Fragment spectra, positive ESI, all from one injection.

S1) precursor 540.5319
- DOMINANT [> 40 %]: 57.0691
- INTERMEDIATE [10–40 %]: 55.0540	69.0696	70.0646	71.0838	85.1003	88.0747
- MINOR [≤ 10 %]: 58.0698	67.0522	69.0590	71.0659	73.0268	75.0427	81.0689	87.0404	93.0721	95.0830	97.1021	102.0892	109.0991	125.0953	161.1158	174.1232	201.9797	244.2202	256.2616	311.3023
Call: Candidate ion formulas, none certain: C34H70NO3+ 0.82. If right, neutral C34H69NO3, [M+H]+. Small ions: 70.0646 C4H8N+, 57.0691 C4H9+, 55.0540 C4H7+. Commonly read as 70.0646 (proline immonium), though other structures fit. Observed at 203 s.

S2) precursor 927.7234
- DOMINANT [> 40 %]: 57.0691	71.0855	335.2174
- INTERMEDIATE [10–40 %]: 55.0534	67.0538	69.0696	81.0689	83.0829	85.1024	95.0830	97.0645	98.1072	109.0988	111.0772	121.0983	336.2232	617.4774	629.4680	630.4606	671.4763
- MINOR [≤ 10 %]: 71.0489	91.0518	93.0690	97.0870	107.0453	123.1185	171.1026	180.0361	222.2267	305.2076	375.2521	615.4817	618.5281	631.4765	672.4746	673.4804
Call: Best ion formula, uncertain: C55H100NaO9+. Observed at 202 s.

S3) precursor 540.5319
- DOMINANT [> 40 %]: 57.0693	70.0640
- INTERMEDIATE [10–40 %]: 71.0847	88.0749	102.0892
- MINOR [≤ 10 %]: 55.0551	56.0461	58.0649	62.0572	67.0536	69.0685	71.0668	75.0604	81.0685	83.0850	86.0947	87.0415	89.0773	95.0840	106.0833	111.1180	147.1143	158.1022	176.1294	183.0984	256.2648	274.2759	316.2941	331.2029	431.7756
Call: Candidate ion formulas, none certain: C34H70NO3+ 0.73. If right, neutral C34H69NO3, [M+H]+. Small ions: 88.0749 C4H10NO+, 70.0640 C4H8N+, 57.0693 C4H9+. Commonly read as 70.0640 (proline immonium), though other structures fit. Observed at 199 s.

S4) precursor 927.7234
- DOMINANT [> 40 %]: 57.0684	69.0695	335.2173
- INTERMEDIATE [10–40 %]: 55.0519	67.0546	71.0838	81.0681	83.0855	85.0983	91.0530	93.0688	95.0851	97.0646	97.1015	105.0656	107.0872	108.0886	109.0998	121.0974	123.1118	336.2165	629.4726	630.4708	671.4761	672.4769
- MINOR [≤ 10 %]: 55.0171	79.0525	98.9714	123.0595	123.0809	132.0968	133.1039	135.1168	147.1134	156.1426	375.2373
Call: Best ion formula, uncertain: C55H100NaO9+. Observed at 203 s.

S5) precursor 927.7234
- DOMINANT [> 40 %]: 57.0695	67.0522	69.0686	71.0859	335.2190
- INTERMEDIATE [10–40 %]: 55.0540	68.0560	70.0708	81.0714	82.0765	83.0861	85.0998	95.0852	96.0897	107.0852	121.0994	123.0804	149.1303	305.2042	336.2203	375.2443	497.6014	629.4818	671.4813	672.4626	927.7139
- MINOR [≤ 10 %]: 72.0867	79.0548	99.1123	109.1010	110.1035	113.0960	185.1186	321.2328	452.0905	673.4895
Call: Best ion formula, uncertain: C55H100NaO9+. Observed at 201 s.

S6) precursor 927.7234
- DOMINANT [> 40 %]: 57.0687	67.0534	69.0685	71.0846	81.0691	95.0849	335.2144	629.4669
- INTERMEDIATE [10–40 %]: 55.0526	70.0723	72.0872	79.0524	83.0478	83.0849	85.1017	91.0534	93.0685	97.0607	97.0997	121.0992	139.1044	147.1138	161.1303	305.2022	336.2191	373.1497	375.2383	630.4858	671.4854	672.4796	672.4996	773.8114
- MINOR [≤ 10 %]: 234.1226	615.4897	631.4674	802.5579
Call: Best ion formula, uncertain: C55H100NaO9+. Observed at 202 s.

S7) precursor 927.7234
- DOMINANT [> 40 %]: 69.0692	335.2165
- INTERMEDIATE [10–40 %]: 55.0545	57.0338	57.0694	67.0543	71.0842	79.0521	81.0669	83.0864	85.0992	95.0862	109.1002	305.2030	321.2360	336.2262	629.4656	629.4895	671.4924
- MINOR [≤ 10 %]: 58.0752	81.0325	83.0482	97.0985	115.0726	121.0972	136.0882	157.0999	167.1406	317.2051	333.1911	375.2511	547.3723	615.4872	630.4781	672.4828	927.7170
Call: Best ion formula, uncertain: C55H100NaO9+. Observed at 199 s.

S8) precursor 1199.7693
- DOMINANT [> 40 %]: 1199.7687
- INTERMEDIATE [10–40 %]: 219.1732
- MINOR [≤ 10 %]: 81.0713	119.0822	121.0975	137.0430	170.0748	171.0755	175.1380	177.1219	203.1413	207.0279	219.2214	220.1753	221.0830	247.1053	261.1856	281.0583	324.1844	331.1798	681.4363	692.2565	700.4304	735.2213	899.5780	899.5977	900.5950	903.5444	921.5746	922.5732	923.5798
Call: [M+Na]+ of C73H108O12, probably Antioxidant 1010, CC(C)(C)c1cc(CCC(=O)OCC(COC(=O)CCc2cc(C(C)(C)C)c(O)c(C(C)(C)C)c2)(COC(=O)CCc2cc(C(C)(C)C)c(O)c(C(C)(C)C)c2)COC(=O)CCc2cc(C(C)(C)C)c(O)c(C(C)(C)C)c2)cc(C(C)(C)C)c1O. Likely class: Carboxylic acids and derivatives. Observed at 201 s.
Chance of each structure for C73H108O12 [M+Na]+: Antioxidant 1010, CC(C)(C)c1cc(CCC(=O)OCC(COC(=O)CCc2cc(C(C)(C)C)c(O)c(C(C)(C)C)c2)(COC(=O)CCc2cc(C(C)(C)C)c(O)c(C(C)(C)C)c2)COC(=O)CCc2cc(C(C)(C)C)c(O)c(C(C)(C)C)c2)cc(C(C)(C)C)c1O, p=87%; other, p=13%

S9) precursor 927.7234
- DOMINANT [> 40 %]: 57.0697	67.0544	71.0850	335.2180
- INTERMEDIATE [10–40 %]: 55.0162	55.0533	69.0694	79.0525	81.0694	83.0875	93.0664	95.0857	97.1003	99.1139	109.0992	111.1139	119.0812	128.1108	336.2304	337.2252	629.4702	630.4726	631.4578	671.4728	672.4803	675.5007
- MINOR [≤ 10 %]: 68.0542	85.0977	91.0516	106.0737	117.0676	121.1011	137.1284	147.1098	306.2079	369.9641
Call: Best ion formula, uncertain: C57H99O9+. Observed at 204 s.

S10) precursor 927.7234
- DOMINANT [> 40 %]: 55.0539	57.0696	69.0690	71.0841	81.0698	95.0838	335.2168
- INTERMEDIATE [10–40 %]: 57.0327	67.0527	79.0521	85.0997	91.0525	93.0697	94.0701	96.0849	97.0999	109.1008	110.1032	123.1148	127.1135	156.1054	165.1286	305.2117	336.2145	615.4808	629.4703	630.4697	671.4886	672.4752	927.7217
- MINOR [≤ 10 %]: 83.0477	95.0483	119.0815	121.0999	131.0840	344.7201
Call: Best ion formula, uncertain: C55H100NaO9+. Observed at 205 s.

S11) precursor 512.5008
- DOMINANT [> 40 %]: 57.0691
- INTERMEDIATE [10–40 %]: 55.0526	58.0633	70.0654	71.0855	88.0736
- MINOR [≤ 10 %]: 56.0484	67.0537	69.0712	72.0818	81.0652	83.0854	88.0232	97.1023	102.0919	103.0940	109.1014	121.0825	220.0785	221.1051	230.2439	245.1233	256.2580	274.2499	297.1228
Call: Candidate ion formulas, none certain: C32H66NO3+ 0.77. Small ions: 71.0855 C5H11+, 70.0654 C4H8N+, 57.0691 C4H9+. Commonly read as 70.0654 (proline immonium), though other structures fit. Observed at 198 s.

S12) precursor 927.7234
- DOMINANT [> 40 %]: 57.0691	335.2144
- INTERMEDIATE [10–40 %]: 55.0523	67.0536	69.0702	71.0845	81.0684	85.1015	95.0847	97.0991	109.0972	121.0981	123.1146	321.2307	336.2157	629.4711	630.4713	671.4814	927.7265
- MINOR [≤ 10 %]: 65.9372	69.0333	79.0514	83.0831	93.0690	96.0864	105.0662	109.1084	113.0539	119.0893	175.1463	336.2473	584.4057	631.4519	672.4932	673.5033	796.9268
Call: Best ion formula, uncertain: C55H100NaO9+. Observed at 201 s.

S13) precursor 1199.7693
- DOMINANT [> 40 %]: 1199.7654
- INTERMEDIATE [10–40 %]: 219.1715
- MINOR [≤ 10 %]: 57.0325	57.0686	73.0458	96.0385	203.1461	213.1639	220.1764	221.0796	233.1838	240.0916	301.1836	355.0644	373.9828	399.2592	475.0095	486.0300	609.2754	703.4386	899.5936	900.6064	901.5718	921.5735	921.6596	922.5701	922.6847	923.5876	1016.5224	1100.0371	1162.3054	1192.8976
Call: [M+Na]+ of C73H108O12, probably Antioxidant 1010, CC(C)(C)c1cc(CCC(=O)OCC(COC(=O)CCc2cc(C(C)(C)C)c(O)c(C(C)(C)C)c2)(COC(=O)CCc2cc(C(C)(C)C)c(O)c(C(C)(C)C)c2)COC(=O)CCc2cc(C(C)(C)C)c(O)c(C(C)(C)C)c2)cc(C(C)(C)C)c1O. Likely class: Carboxylic acids and derivatives. Observed at 202 s.
Chance of each structure for C73H108O12 [M+Na]+: Antioxidant 1010, CC(C)(C)c1cc(CCC(=O)OCC(COC(=O)CCc2cc(C(C)(C)C)c(O)c(C(C)(C)C)c2)(COC(=O)CCc2cc(C(C)(C)C)c(O)c(C(C)(C)C)c2)COC(=O)CCc2cc(C(C)(C)C)c(O)c(C(C)(C)C)c2)cc(C(C)(C)C)c1O, p=87%; other, p=13%

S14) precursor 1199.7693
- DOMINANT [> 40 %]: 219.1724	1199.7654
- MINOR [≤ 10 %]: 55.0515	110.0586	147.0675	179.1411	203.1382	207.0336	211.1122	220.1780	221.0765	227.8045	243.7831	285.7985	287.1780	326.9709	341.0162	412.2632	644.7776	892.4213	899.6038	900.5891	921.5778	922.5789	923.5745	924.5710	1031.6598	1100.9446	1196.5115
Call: [M+Na]+ of C73H108O12, probably Antioxidant 1010, CC(C)(C)c1cc(CCC(=O)OCC(COC(=O)CCc2cc(C(C)(C)C)c(O)c(C(C)(C)C)c2)(COC(=O)CCc2cc(C(C)(C)C)c(O)c(C(C)(C)C)c2)COC(=O)CCc2cc(C(C)(C)C)c(O)c(C(C)(C)C)c2)cc(C(C)(C)C)c1O. Likely class: Carboxylic acids and derivatives. Observed at 200 s.
Chance of each structure for C73H108O12 [M+Na]+: Antioxidant 1010, CC(C)(C)c1cc(CCC(=O)OCC(COC(=O)CCc2cc(C(C)(C)C)c(O)c(C(C)(C)C)c2)(COC(=O)CCc2cc(C(C)(C)C)c(O)c(C(C)(C)C)c2)COC(=O)CCc2cc(C(C)(C)C)c(O)c(C(C)(C)C)c2)cc(C(C)(C)C)c1O, p=87%; other, p=13%

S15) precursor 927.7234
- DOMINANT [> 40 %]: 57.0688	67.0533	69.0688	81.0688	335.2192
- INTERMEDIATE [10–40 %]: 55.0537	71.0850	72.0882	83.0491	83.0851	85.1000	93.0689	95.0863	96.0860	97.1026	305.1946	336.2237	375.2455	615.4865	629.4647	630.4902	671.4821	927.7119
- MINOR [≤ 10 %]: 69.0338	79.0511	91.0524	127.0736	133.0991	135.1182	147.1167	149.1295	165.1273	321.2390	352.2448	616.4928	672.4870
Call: Best ion formula, uncertain: C55H100NaO9+. Observed at 200 s.

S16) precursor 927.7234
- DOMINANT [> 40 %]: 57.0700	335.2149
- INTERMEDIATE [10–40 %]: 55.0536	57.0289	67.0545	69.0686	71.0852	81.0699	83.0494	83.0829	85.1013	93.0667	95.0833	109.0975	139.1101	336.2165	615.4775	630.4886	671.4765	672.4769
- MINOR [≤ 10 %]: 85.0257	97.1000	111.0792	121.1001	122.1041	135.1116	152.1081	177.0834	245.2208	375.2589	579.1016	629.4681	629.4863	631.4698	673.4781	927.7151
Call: Best ion formula, uncertain: C55H100NaO9+. Observed at 199 s.

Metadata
Source: Antarctic bacteria
MS platform: Agilent QTOF
Treatment: lipopolysaccharide (LPS)
Medium: IMA
Title: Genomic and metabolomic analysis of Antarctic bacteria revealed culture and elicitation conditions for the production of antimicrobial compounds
Keywords: Metabolome, Antarctic, Bacteria
